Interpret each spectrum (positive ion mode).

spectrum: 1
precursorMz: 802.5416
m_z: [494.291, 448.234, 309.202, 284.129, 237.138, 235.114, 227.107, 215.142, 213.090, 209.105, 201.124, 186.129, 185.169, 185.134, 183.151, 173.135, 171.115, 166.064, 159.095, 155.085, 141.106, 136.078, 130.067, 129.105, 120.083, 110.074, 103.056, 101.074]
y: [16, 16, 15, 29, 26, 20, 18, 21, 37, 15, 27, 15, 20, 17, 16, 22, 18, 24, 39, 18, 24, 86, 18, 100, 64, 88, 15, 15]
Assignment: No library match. No confident formula. Small ions: 155.085 C12H11+. RT = 6.8 min

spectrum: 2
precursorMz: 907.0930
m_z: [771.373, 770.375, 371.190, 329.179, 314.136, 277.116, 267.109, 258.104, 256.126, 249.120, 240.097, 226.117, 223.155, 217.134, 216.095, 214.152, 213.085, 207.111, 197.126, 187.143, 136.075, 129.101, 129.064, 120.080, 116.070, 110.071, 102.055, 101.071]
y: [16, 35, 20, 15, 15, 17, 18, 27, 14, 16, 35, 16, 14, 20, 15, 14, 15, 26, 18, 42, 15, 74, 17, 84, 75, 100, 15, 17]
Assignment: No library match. No confident formula. Small ions: 116.070 C5H10NO2+, 102.055 C4H8NO2+, 101.071 C4H9N2O+. RT = 6.8 min

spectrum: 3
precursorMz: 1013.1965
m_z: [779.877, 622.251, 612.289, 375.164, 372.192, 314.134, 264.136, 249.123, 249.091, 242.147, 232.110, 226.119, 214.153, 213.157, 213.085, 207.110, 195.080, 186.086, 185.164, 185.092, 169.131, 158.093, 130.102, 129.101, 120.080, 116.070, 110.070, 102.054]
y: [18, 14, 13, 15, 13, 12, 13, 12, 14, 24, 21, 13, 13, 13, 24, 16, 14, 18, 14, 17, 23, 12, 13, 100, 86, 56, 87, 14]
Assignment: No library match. No confident formula. Small ions: 120.080 C8H10N+, 116.070 C5H10NO2+, 102.054 C4H8NO2+. Often a marker: 120.080 (phenylalanine immonium); isomers are possible. RT = 6.8 min

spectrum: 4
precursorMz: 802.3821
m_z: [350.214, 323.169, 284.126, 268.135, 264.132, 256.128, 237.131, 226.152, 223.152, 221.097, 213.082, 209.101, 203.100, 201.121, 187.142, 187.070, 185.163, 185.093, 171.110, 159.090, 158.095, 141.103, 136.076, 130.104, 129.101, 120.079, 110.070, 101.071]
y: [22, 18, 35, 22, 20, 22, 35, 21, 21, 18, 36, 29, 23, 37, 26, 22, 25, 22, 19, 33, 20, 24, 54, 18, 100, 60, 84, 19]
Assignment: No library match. No confident formula. Small ions: 141.103 C7H13N2O+, 101.071 C4H9N2O+. RT = 6.8 min

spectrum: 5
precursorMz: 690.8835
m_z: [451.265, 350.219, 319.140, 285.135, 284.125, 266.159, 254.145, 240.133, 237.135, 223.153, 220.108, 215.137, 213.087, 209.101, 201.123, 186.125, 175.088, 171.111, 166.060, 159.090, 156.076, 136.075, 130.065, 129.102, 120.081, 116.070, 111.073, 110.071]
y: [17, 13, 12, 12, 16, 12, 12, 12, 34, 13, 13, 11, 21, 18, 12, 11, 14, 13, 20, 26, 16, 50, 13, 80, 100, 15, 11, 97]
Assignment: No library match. No confident formula. Small ions: 130.065 C9H8N+, 120.081 C8H10N+, 116.070 C5H10NO2+. Often a marker: 120.081 (phenylalanine immonium); isomers are possible. RT = 6.8 min

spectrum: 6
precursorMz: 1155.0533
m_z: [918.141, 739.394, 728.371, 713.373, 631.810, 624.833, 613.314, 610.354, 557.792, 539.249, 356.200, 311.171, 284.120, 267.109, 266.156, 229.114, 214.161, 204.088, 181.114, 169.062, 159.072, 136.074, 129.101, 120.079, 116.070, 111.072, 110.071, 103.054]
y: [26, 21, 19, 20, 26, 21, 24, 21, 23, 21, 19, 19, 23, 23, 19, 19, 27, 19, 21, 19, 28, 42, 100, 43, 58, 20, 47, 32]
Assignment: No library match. No confident formula. Small ions: 116.070 C5H10NO2+, 103.054 C8H7+. RT = 6.8 min

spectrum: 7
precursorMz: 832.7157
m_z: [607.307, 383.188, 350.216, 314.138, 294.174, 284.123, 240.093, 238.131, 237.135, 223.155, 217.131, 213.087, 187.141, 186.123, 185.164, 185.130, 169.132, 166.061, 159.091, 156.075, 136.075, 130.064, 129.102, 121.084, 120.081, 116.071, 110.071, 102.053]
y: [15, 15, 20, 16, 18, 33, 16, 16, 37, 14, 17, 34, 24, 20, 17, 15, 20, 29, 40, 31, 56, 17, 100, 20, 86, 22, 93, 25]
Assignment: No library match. No confident formula. Small ions: 120.081 C8H10N+, 116.071 C5H10NO2+. Often a marker: 120.081 (phenylalanine immonium); isomers are possible. RT = 6.9 min

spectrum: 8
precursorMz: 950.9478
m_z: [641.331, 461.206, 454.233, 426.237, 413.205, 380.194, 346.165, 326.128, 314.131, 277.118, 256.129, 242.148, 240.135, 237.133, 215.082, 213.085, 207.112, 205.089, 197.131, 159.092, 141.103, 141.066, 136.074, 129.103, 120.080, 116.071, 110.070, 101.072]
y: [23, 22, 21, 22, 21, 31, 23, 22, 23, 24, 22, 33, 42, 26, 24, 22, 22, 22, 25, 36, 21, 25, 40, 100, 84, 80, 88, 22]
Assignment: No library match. No confident formula. Small ions: 141.103 C7H13N2O+, 129.103 C6H13N2O+, 120.080 C8H10N+, 116.071 C5H10NO2+. Often a marker: 120.080 (phenylalanine immonium); isomers are possible. RT = 6.9 min

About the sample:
Source: Homo sapiens
MS platform: maXis
Material: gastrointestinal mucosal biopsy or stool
Method: aqueous extract, maXis
Project: Human dataset
MassIVE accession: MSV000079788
